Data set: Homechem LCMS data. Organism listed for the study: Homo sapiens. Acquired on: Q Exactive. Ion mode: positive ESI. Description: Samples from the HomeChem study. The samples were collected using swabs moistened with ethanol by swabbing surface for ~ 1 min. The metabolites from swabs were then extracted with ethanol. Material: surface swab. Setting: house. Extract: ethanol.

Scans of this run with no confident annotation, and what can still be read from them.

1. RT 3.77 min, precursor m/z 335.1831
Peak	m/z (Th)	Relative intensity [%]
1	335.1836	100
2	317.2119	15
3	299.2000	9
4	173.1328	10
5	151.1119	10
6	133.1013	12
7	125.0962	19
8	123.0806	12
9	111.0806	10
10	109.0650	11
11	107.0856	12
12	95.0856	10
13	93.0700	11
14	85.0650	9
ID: Likely formula C17H28O5 ([M+Na]+, ion C17H28NaO5+).
Peak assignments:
- 85.0650 C5H9O+
- 93.0700 C7H9+
- 95.0856 C7H11+
- 107.0856 C8H11+
- 109.0650 C7H9O+
- 111.0806 C7H11O+
- 123.0806 C8H11O+
- 125.0962 C8H13O+
- 133.1013 C10H13+
- 151.1119 C10H15O+ (loss of C7H13NaO4)
- 173.1328 C13H17+ (loss of C4H11NaO5)
- 335.1836 C17H28NaO5+ (precursor)

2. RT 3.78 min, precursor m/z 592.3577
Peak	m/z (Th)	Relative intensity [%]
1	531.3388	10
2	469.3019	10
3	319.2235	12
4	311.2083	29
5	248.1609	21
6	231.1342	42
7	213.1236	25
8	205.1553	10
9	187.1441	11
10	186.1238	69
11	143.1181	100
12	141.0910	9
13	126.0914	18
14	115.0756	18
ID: Tentative composition C26H50N5O10+.
Peak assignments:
- 115.0756 C6H11O2+
- 126.0914 C7H12NO+
- 141.0910 C8H13O2+
- 143.1181 C7H15N2O+
- 186.1238 C8H16N3O2+
- 187.1441 C9H19N2O2+
- 205.1553 C9H21N2O3+
- 213.1236 C10H17N2O3+
- 231.1342 C10H19N2O4+
- 248.1609 C10H22N3O4+
- 311.2083 C15H27N4O3+
- 319.2235 C15H31N2O5+
- 531.3388 C25H47N4O8+ (loss of CH3NO2)

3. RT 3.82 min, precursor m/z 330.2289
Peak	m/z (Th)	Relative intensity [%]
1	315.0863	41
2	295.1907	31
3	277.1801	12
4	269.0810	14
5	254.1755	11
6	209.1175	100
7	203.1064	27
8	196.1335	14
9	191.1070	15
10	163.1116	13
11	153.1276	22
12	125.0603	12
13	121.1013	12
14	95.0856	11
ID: Tentative composition C17H32NO5+. This scan alone may not settle the call. Some main peaks are unassigned, so the spectrum may be mixed.

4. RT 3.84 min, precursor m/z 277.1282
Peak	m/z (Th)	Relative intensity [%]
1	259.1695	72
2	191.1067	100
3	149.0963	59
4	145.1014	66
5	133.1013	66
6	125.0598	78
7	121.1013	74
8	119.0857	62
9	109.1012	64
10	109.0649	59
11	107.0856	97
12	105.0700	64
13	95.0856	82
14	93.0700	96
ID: Ion formula C12H21O7+; adduct and structure open. This scan alone may not settle the call.
Peak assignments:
- 93.0700 C7H9+ (loss of C5H12O7)
- 95.0856 C7H11+ (loss of C5H10O7)
- 105.0700 C8H9+ (loss of C4H12O7)
- 107.0856 C8H11+ (loss of C4H10O7)
- 109.0649 C7H9O+ (loss of C5H12O6)
- 109.1012 C8H13+ (loss of C4H8O7)
- 119.0857 C9H11+ (loss of C3H10O7)
- 121.1013 C9H13+ (loss of C3H8O7)
- 125.0598 C7H9O2+ (loss of C5H12O5)
- 133.1013 C10H13+ (loss of C2H8O7)
- 145.1014 C11H13+ (loss of CH8O7)
- 149.0963 C10H13O+ (loss of C2H8O6)

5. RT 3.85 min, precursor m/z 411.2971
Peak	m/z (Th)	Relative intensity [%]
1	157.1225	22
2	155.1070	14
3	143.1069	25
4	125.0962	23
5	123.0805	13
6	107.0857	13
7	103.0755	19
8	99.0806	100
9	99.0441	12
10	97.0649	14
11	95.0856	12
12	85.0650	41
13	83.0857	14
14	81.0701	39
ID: Tentative composition C20H43O8+. This scan alone may not settle the call.
Peak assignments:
- 81.0701 C6H9+
- 83.0857 C6H11+
- 85.0650 C5H9O+
- 95.0856 C7H11+
- 97.0649 C6H9O+
- 99.0441 C5H7O2+
- 99.0806 C6H11O+
- 103.0755 C5H11O2+
- 107.0857 C8H11+
- 123.0805 C8H11O+
- 125.0962 C8H13O+
- 143.1069 C8H15O2+
- 155.1070 C9H15O2+
- 157.1225 C9H17O2+

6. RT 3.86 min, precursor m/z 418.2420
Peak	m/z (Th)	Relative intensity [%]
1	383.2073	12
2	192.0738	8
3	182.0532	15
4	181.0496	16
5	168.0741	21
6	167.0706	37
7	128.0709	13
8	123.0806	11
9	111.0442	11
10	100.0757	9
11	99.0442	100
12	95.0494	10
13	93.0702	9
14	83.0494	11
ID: By mass alone: 128.0709 C6H10NO2+, 123.0806 C8H11O+, 111.0442 C6H7O2+, 100.0757 C5H10NO+, 99.0442 C5H7O2+, 95.0494 C6H7O+, 93.0702 C7H9+, 83.0494 C5H7O+. Formula: undetermined. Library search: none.

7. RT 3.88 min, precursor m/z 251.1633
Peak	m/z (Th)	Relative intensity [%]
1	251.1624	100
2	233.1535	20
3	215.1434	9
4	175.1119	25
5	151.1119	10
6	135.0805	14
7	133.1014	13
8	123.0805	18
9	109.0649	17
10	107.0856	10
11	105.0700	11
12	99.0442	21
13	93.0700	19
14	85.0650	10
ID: Neutral losses: H2O to 233.1535. By mass alone: 151.1119 C10H15O+, 135.0805 C9H11O+, 133.1014 C10H13+, 123.0805 C8H11O+, 109.0649 C7H9O+, 107.0856 C8H11+, 105.0700 C8H9+, 99.0442 C5H7O2+, 93.0700 C7H9+, 85.0650 C5H9O+. Formula: undetermined. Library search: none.

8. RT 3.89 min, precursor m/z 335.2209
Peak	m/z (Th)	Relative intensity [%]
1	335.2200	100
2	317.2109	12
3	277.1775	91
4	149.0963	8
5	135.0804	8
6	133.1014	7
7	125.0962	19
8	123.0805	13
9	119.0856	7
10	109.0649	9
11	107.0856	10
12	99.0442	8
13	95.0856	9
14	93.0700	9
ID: Neutral losses: H2O to 317.2109. By mass alone: 149.0963 C10H13O+, 135.0804 C9H11O+, 133.1014 C10H13+, 125.0962 C8H13O+, 123.0805 C8H11O+, 119.0856 C9H11+, 109.0649 C7H9O+, 107.0856 C8H11+, 99.0442 C5H7O2+, 95.0856 C7H11+, 93.0700 C7H9+. Formula: undetermined. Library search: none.

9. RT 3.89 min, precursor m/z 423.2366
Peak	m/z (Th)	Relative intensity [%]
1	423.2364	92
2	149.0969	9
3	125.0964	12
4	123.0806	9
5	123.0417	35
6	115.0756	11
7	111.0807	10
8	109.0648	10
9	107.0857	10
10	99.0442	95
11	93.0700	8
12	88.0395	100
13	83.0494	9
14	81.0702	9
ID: Tentative composition C21H36NaO7+. This spectrum alone may not be enough to confirm it.
Peak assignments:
- 81.0702 C6H9+
- 83.0494 C5H7O+
- 93.0700 C7H9+
- 99.0442 C5H7O2+
- 107.0857 C8H11+
- 109.0648 C7H9O+
- 111.0807 C7H11O+
- 115.0756 C6H11O2+
- 123.0417 C5H8NaO2+
- 123.0806 C8H11O+
- 125.0964 C8H13O+
- 149.0969 C10H13O+
- 423.2364 C21H36NaO7+ (precursor)

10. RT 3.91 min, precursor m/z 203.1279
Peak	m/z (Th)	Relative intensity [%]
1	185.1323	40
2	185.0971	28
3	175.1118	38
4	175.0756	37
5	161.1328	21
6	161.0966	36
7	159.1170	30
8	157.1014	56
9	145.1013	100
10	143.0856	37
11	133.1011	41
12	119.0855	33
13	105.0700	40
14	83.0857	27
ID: Tentative composition C10H19O4+. This scan alone may not settle the call.

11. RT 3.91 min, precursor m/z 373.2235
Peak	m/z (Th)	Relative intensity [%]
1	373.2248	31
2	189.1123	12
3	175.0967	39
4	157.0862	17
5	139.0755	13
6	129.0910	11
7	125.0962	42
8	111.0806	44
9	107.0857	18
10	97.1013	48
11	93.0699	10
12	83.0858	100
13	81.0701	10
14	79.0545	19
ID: Tentative composition C19H33O7+. This scan alone may not settle the call.
Peak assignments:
- 79.0545 C6H7+
- 81.0701 C6H9+
- 83.0858 C6H11+
- 93.0699 C7H9+
- 97.1013 C7H13+
- 107.0857 C8H11+
- 111.0806 C7H11O+
- 125.0962 C8H13O+
- 129.0910 C7H13O2+
- 139.0755 C8H11O2+
- 157.0862 C8H13O3+
- 175.0967 C8H15O4+ (loss of C11H18O3)
- 189.1123 C9H17O4+ (loss of C10H16O3)
- 373.2248 C19H33O7+ (precursor)

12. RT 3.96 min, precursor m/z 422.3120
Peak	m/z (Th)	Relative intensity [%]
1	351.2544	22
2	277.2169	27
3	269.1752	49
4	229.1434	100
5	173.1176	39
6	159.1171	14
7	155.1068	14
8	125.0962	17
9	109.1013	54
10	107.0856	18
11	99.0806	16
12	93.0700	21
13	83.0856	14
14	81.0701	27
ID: Likely the lipid MG 18:1;O3 (C21H40O7, [M+NH4]+).
Peak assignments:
- 81.0701 C6H9+
- 83.0856 C6H11+
- 93.0700 C7H9+
- 99.0806 C6H11O+
- 107.0856 C8H11+
- 109.1013 C8H13+
- 125.0962 C8H13O+
- 155.1068 C9H15O2+
- 159.1171 C12H15+
- 173.1176 C9H17O3+
- 229.1434 C12H21O4+ (loss of C9H23NO3)
- 277.2169 C18H29O2+ (loss of C3H15NO5)
- 351.2544 C21H35O4+ (loss of H9NO3)

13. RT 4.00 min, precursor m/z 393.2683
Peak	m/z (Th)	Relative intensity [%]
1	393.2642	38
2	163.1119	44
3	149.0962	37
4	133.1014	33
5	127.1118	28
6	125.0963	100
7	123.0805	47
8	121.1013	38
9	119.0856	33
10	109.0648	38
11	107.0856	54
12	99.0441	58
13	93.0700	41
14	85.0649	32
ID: Candidate ion formulas, none certain: C20H41O5S+ (100% of fragment height). The first would be C20H40O5S as [M+H]+. If C20H41O5S+: fragment formulas: 163.1119 C11H15O+, 149.0962 C10H13O+, 133.1014 C10H13+, 127.1118 C8H15O+, 125.0963 C8H13O+, 123.0805 C8H11O+, 121.1013 C9H13+, 119.0856 C9H11+, 109.0648 C7H9O+, 107.0856 C8H11+, 99.0441 C5H7O2+, 93.0700 C7H9+, 85.0649 C5H9O+. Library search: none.

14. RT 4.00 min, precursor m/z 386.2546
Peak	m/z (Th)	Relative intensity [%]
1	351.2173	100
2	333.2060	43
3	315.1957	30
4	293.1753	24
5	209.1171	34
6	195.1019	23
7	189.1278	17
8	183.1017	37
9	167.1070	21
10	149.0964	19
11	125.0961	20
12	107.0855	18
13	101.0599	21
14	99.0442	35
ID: Tentative composition C20H36NO6+.
Peak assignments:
- 99.0442 C5H7O2+
- 101.0599 C5H9O2+
- 107.0855 C8H11+
- 125.0961 C8H13O+
- 149.0964 C10H13O+
- 167.1070 C10H15O2+
- 183.1017 C10H15O3+
- 189.1278 C13H17O+ (loss of C7H19NO5)
- 195.1019 C11H15O3+ (loss of C9H21NO3)
- 209.1171 C12H17O3+ (loss of C8H19NO3)
- 293.1753 C17H25O4+ (loss of C3H11NO2)
- 315.1957 C20H27O3+ (loss of H9NO3)
- 333.2060 C20H29O4+ (loss of 2 H2O + NH3)
- 351.2173 C20H31O5+ (loss of H2O + NH3)

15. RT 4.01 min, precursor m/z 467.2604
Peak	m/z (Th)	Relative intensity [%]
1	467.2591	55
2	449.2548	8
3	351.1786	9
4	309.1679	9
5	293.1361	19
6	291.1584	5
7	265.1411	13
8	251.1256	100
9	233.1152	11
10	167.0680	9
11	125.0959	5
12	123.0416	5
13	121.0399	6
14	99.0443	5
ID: By mass alone: 99.0443 C5H7O2+. Formula: undetermined. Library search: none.

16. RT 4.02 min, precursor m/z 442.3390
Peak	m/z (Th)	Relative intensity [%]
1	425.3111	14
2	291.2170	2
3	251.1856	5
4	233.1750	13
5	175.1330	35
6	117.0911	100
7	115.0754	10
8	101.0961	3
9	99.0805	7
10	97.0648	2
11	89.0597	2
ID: Likely PPG (7), CC(O)COC(C)COC(C)COC(C)COC(C)COC(C)COC(C)CO (C21H44O8, [M+NH4]+). Likely class: Organooxygen compounds.
Peak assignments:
- 99.0805 C6H11O+
- 115.0754 C6H11O2+
- 117.0911 C6H13O2+
- 175.1330 C9H19O3+
- 233.1750 C12H25O4+
- 251.1856 C12H27O5+ (loss of C9H21NO3)
- 425.3111 C21H45O8+ (loss of NH3)
Candidates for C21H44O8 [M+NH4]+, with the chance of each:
- PPG (7), CC(O)COC(C)COC(C)COC(C)COC(C)COC(C)COC(C)CO (76%)
- CC(O)COCC(C)OCC(C)OCC(C)OCC(C)OCC(C)OCC(C)O (4%)
- something else (20%)

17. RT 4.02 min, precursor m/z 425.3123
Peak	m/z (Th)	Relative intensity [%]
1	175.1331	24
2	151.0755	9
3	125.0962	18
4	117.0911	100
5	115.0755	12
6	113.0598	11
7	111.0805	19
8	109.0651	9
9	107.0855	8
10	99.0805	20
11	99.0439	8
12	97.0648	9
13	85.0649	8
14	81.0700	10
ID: [M+H]+ of C21H44O8; probably PPG (7), CC(O)COC(C)COC(C)COC(C)COC(C)COC(C)COC(C)CO or a near isomer. Likely class: Organooxygen compounds.
Peak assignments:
- 81.0700 C6H9+
- 85.0649 C5H9O+
- 97.0648 C6H9O+
- 99.0439 C5H7O2+
- 99.0805 C6H11O+
- 107.0855 C8H11+
- 109.0651 C7H9O+
- 111.0805 C7H11O+
- 113.0598 C6H9O2+
- 115.0755 C6H11O2+
- 117.0911 C6H13O2+
- 125.0962 C8H13O+
- 151.0755 C9H11O2+
- 175.1331 C9H19O3+
Candidates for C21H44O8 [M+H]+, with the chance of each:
- PPG (7), CC(O)COC(C)COC(C)COC(C)COC(C)COC(C)COC(C)CO (29%)
- CC(O)COCC(C)OCC(C)OCC(C)OCC(C)OCC(C)OCC(C)O (5%)
- OCCCOCCCOCCCOCCCOCCCOCCCOCCCO (4%)
- something else (62%)

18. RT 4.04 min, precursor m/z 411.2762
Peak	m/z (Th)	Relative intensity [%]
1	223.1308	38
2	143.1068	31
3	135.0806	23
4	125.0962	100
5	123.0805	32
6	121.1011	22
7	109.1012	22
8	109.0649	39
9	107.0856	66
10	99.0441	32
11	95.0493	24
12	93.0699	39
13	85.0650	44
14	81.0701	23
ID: Tentative composition C23H39O6+. This ion alone may not settle the call.
Peak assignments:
- 81.0701 C6H9+
- 85.0650 C5H9O+
- 93.0699 C7H9+
- 95.0493 C6H7O+
- 99.0441 C5H7O2+
- 107.0856 C8H11+
- 109.0649 C7H9O+
- 109.1012 C8H13+
- 121.1011 C9H13+
- 123.0805 C8H11O+
- 125.0962 C8H13O+
- 135.0806 C9H11O+
- 143.1068 C8H15O2+

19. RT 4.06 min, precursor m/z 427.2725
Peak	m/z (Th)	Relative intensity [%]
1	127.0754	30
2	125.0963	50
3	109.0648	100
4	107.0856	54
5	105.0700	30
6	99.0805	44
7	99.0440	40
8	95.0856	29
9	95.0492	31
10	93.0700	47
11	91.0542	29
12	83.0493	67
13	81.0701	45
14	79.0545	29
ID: By mass alone: 127.0754 C7H11O2+, 125.0963 C8H13O+, 109.0648 C7H9O+, 107.0856 C8H11+, 105.0700 C8H9+, 99.0805 C6H11O+, 99.0440 C5H7O2+, 95.0856 C7H11+, 95.0492 C6H7O+, 93.0700 C7H9+, 91.0542 C7H7+, 83.0493 C5H7O+, 81.0701 C6H9+, 79.0545 C6H7+. Often a marker: 91.0542 (benzyl or tropylium); isomers are possible. Formula: undetermined. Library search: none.

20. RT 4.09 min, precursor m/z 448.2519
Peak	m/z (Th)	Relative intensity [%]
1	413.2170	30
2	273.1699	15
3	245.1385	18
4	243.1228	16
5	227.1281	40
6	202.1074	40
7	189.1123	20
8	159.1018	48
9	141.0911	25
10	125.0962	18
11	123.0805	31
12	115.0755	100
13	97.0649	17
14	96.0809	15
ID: By mass alone: 159.1018 C8H15O3+, 141.0911 C8H13O2+, 125.0962 C8H13O+, 123.0805 C8H11O+, 115.0755 C6H11O2+, 97.0649 C6H9O+, 96.0809 C6H10N+. Formula: undetermined. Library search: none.

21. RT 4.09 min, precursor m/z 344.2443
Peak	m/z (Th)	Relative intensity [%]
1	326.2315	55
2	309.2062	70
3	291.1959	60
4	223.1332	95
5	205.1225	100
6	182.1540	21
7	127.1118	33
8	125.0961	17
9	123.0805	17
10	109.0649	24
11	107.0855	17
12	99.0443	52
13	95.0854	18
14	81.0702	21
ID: Tentative composition C18H34NO5+.
Peak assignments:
- 81.0702 C6H9+
- 95.0854 C7H11+
- 99.0443 C5H7O2+
- 107.0855 C8H11+
- 109.0649 C7H9O+
- 123.0805 C8H11O+
- 125.0961 C8H13O+
- 127.1118 C8H15O+
- 182.1540 C11H20NO+ (loss of C7H14O4)
- 291.1959 C18H27O3+ (loss of 2 H2O + NH3)
- 309.2062 C18H29O4+ (loss of H2O + NH3)

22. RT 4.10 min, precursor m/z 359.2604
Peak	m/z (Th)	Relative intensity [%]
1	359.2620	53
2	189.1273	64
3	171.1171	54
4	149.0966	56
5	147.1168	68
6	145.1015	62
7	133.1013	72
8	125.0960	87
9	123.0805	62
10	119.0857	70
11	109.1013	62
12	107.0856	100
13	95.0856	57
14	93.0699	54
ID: By mass alone: 149.0966 C10H13O+, 147.1168 C11H15+, 145.1015 C11H13+, 133.1013 C10H13+, 125.0960 C8H13O+, 123.0805 C8H11O+, 119.0857 C9H11+, 109.1013 C8H13+, 107.0856 C8H11+, 95.0856 C7H11+, 93.0699 C7H9+. Candidate ion formulas, none certain: C20H36FO4+ (100% of fragment height). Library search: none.

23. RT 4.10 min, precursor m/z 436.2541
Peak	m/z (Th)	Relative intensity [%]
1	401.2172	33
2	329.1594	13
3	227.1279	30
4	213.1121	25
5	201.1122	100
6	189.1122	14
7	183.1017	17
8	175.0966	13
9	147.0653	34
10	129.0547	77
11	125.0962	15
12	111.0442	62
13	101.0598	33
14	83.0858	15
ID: [M+NH4]+ of C20H34O9; best candidate, uncertain: (AA-BD)2 linear, O=C(O)CCCCC(=O)OCCCCOC(=O)CCCCC(=O)OCCCCO.
Peak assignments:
- 83.0858 C6H11+
- 101.0598 C5H9O2+
- 111.0442 C6H7O2+
- 125.0962 C8H13O+
- 129.0547 C6H9O3+
- 147.0653 C6H11O4+
- 175.0966 C8H15O4+
- 183.1017 C10H15O3+
- 189.1122 C9H17O4+
- 201.1122 C10H17O4+
- 213.1121 C11H17O4+
- 227.1279 C12H19O4+
- 401.2172 C20H33O8+ (loss of H2O + NH3)
Candidates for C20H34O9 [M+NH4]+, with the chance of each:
- (AA-BD)2 linear, O=C(O)CCCCC(=O)OCCCCOC(=O)CCCCC(=O)OCCCCO (60%)
- something else (40%)

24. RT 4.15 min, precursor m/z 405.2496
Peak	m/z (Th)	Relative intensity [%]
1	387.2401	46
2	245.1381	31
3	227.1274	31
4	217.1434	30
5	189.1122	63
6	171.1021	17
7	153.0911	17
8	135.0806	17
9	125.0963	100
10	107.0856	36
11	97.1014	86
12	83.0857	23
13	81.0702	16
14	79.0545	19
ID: Tentative composition C20H37O8+.
Peak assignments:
- 79.0545 C6H7+
- 81.0702 C6H9+
- 83.0857 C6H11+
- 97.1014 C7H13+
- 107.0856 C8H11+
- 125.0963 C8H13O+
- 135.0806 C9H11O+
- 153.0911 C9H13O2+
- 171.1021 C9H15O3+
- 189.1122 C9H17O4+
- 217.1434 C11H21O4+ (loss of C9H16O4)
- 227.1274 C12H19O4+ (loss of C8H18O4)
- 245.1381 C12H21O5+ (loss of C8H16O3)

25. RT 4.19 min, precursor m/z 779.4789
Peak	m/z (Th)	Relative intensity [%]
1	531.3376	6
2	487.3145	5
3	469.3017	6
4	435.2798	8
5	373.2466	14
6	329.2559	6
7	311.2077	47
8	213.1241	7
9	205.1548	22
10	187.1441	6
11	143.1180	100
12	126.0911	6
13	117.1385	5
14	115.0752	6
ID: By mass alone: 143.1180 C7H15N2O+, 117.1385 C6H17N2+, 115.0752 C6H11O2+. Formula: undetermined. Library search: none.

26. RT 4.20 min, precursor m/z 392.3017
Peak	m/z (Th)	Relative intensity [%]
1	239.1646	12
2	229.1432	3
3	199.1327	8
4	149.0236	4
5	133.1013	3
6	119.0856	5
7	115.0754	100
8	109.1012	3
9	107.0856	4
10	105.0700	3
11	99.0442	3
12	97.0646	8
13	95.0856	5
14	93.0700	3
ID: Tentative composition C20H42NO6+. This ion alone may not settle the call.
Peak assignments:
- 95.0856 C7H11+
- 97.0646 C6H9O+
- 107.0856 C8H11+
- 115.0754 C6H11O2+
- 119.0856 C9H11+
- 199.1327 C11H19O3+ (loss of C9H23NO3)

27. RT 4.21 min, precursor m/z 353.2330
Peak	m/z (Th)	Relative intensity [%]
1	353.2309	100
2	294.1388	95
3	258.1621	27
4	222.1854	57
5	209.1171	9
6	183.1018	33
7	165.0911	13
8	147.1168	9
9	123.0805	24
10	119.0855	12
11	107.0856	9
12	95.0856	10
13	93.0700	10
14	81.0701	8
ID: Tentative composition C20H33O5+.

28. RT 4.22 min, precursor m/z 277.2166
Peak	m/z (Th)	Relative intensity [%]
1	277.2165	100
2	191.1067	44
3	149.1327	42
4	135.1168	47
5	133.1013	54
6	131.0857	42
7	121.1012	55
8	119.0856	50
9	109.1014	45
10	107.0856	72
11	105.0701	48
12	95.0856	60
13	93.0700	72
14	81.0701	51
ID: Ion formula C18H29O2+; adduct and structure open. This scan alone may not settle the call.
Peak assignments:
- 81.0701 C6H9+ (loss of C12H20O2)
- 93.0700 C7H9+ (loss of C11H20O2)
- 95.0856 C7H11+ (loss of C11H18O2)
- 105.0701 C8H9+ (loss of C10H20O2)
- 107.0856 C8H11+ (loss of C10H18O2)
- 109.1014 C8H13+ (loss of C10H16O2)
- 119.0856 C9H11+ (loss of C9H18O2)
- 121.1012 C9H13+ (loss of C9H16O2)
- 131.0857 C10H11+ (loss of C8H18O2)
- 133.1013 C10H13+ (loss of C8H16O2)
- 135.1168 C10H15+ (loss of C8H14O2)
- 149.1327 C11H17+ (loss of C7H12O2)
- 191.1067 C12H15O2+ (loss of C6H14)
- 277.2165 C18H29O2+ (precursor)

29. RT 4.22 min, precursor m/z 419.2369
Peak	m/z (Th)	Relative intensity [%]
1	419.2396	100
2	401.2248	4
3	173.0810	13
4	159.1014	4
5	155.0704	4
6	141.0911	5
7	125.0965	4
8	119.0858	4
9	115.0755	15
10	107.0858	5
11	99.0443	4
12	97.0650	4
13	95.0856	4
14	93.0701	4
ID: By mass alone: 159.1014 C8H15O3+, 155.0704 C8H11O3+, 141.0911 C8H13O2+, 125.0965 C8H13O+, 119.0858 C9H11+, 115.0755 C6H11O2+, 107.0858 C8H11+, 99.0443 C5H7O2+, 97.0650 C6H9O+, 95.0856 C7H11+, 93.0701 C7H9+. Formula: undetermined. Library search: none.
